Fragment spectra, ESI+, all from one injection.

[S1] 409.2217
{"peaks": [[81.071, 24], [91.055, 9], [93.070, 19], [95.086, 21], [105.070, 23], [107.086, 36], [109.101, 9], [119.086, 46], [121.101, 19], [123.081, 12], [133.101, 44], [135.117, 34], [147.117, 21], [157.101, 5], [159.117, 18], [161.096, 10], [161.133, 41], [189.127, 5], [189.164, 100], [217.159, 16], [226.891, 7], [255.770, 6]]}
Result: Likely formula C22H32O7 ([M+H]+, ion C22H33O7+). Class: Prenol lipids. tR 308 s.
Peak assignments: 81.071 C6H9+ | 91.055 C7H7+ | 93.070 C7H9+ | 95.086 C7H11+ | 105.070 C8H9+ | 107.086 C8H11+ | 109.101 C8H13+ | 119.086 C9H11+ | 121.101 C9H13+ | 123.081 C8H11O+ | 133.101 C10H13+ | 135.117 C10H15+ | 147.117 C11H15+ | 157.101 C12H13+ | 159.117 C12H15+ | 161.096 C11H13O+ | 161.133 C12H17+ | 189.127 C13H17O+ | 189.164 C14H21+ | 217.159 C15H21O+

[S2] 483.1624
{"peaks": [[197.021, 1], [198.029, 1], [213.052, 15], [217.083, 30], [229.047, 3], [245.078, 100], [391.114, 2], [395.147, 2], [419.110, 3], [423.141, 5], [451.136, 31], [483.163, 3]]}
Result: Ion formula probably C24H28NaO9+. tR 321 s.
Peak assignments: 213.052 C11H10NaO3+ | 217.083 C11H14NaO3+ | 245.078 C12H14NaO4+ | 423.141 C22H24NaO7+ (C2H4O2 lost) | 451.136 C23H24NaO8+ (CH4O lost) | 483.163 C24H28NaO9+ (precursor)
Candidates for C24H28O9 [M+Na]+, with the chance of each: COC(=O)C=CC1=CC2C(=O)C(OC)(OC)C1C(C(=O)OC)C2c1ccc(OC)c(OC)c1, p=0.36 | not listed, p=0.64

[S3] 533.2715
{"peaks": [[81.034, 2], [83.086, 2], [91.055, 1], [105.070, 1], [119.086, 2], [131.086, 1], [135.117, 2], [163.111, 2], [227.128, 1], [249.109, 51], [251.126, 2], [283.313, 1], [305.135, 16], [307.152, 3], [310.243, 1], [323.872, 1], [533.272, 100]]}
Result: Likely formula C27H42O9 ([M+Na]+, ion C27H42NaO9+). tR 295 s.
Peak assignments: 119.086 C9H11+ | 249.109 C12H18NaO4+ | 307.152 C15H24NaO5+ | 533.272 C27H42NaO9+ (precursor)

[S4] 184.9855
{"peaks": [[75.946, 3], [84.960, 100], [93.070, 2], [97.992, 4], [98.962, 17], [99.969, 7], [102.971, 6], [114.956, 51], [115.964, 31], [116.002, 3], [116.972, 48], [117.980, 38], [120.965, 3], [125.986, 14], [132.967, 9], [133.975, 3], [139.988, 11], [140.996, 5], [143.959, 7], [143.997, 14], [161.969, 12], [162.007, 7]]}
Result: Reads as inorganic or metal-containing ion. tR 328 s.

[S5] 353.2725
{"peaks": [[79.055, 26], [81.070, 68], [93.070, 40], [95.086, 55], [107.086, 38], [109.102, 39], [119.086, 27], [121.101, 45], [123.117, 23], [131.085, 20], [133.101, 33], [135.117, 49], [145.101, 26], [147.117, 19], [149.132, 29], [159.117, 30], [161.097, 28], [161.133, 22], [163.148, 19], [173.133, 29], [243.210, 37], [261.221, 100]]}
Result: By mass alone: 163.148 C12H19+, 161.133 C12H17+, 149.132 C11H17+, 147.117 C11H15+, 145.101 C11H13+, 135.117 C10H15+, 133.101 C10H13+, 131.085 C10H11+, 123.117 C9H15+, 121.101 C9H13+, 119.086 C9H11+, 109.102 C8H13+, 107.086 C8H11+, 95.086 C7H11+, 93.070 C7H9+, 79.055 C6H7+. tR 307 s.

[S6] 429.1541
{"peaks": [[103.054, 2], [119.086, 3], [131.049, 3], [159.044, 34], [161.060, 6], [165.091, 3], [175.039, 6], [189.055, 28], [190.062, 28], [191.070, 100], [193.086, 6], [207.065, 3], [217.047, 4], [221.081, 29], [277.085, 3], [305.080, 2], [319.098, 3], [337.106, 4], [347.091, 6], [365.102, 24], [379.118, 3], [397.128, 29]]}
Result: Likely formula C23H24O8 ([M+H]+, ion C23H25O8+). tR 321 s.
Peak assignments: 159.044 C10H7O2+ | 161.060 C10H9O2+ | 175.039 C10H7O3+ | 189.055 C11H9O3+ | 190.062 C11H10O3+• | 191.070 C11H11O3+ | 193.086 C11H13O3+ | 221.081 C12H13O4+ | 347.091 C21H15O5+ (C2H10O3 lost) | 365.102 C21H17O6+ (C2H8O2 lost) | 397.128 C22H21O7+ (CH4O lost)
Candidates for C23H24O8 [M+H]+, with the chance of each: COC(=O)C=Cc1ccc(OCOc2ccc(C=CC(=O)OC)cc2OC)c(OC)c1, p=0.18 | COC(=O)C=Cc1cc(OC)c2c(c1)C(C(=O)OC)C(c1ccc(OC)c(OC)c1)O2, p=0.07 | not listed, p=0.75

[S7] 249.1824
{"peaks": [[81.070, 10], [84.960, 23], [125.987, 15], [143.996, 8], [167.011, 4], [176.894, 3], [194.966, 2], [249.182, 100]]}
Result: Ion formula C14H26NaO2+; adduct and structure open. This ion alone may not settle the call. tR 328 s.

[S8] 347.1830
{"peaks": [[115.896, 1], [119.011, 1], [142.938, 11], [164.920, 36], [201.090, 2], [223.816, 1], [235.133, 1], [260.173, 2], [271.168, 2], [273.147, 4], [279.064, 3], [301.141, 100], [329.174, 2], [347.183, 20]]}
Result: Ion formula probably C18H28NaO5+. tR 307 s.
Peak assignments: 273.147 C15H22NaO3+ (C3H6O2 lost) | 301.141 C16H22NaO4+ (C2H6O lost) | 347.183 C18H28NaO5+ (precursor)
Candidates for C18H28O5 [M+Na]+, with the chance of each: 3-ethylperoxy-2-hydroxy-4,5,6-tripropylbenzoic acid, CCCc1c(CCC)c(OOCC)c(O)c(C(=O)O)c1CCC, p=0.08 | ethyl 2,4-dihydroxy-6-(8'-hydroxynonyl)benzoate, CCOC(=O)c1c(O)cc(O)cc1CCCCCCCC(C)O, p=0.05 | not listed, p=0.87

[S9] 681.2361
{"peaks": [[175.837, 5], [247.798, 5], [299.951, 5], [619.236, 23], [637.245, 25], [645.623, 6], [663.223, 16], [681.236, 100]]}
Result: Ion formula probably C30H42NaO16+. This scan alone may not settle the call. tR 294 s.

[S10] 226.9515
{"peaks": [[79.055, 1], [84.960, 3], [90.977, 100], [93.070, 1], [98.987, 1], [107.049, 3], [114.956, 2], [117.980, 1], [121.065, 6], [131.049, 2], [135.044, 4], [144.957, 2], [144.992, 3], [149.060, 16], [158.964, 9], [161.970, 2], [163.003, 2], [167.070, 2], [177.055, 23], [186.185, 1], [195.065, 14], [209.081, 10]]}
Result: Probably not a sample metabolite as such: salt cluster ion, C3H3O6Na4+. This scan alone may not settle the call. tR 322 s.

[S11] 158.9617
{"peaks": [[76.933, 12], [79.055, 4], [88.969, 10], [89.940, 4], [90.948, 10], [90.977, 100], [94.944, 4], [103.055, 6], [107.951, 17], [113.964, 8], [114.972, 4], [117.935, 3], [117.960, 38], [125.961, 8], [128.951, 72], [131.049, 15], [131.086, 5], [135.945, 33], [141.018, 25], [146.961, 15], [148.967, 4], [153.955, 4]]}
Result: Reads as inorganic or metal-containing ion. tR 340 s.

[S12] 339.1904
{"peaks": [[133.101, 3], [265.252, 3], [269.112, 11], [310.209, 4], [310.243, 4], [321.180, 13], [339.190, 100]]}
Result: Precursor loses H2O to 321.180. By mass alone: 133.101 C10H13+. tR 349 s.

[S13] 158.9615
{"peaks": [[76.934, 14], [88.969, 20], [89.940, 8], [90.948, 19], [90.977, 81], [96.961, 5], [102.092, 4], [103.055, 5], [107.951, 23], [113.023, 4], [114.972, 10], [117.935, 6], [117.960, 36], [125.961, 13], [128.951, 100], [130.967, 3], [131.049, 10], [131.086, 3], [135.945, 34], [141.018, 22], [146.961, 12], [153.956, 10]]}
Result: Reads as inorganic or metal-containing ion. tR 296 s.

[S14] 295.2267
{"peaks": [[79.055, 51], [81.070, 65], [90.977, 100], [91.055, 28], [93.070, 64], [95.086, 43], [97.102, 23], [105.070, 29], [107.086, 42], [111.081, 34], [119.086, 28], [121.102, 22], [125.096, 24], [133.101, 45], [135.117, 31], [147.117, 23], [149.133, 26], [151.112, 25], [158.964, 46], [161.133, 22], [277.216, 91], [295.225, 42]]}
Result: Ion formula C18H31O3+; adduct and structure open. tR 323 s.
Peak assignments: 79.055 C6H7+ | 81.070 C6H9+ | 91.055 C7H7+ | 93.070 C7H9+ | 95.086 C7H11+ | 97.102 C7H13+ | 105.070 C8H9+ | 107.086 C8H11+ | 111.081 C7H11O+ | 119.086 C9H11+ | 121.102 C9H13+ | 125.096 C8H13O+ | 133.101 C10H13+ | 135.117 C10H15+ | 147.117 C11H15+ | 149.133 C11H17+ | 151.112 C10H15O+ | 161.133 C12H17+ | 277.216 C18H29O2+ (H2O lost) | 295.225 C18H31O3+ (precursor)

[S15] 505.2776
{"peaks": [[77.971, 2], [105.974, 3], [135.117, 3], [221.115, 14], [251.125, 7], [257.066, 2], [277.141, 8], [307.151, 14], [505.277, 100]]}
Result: Likely formula C26H42O8 ([M+Na]+, ion C26H42NaO8+). tR 310 s.
Peak assignments: 135.117 C10H15+ | 221.115 C11H18NaO3+ | 251.125 C12H20NaO4+ | 257.066 C11H13O7+ | 277.141 C14H22NaO4+ | 307.151 C15H24NaO5+ | 505.277 C26H42NaO8+ (precursor)

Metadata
Source: Stachytarpheta cayennensis
Acquired on: Q Exactive
Material: plant
Latitude and longitude as deposited: 21.63 N, 158.05 W
Method: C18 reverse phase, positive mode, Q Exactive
Extract: methanol-water (4:1)
Project: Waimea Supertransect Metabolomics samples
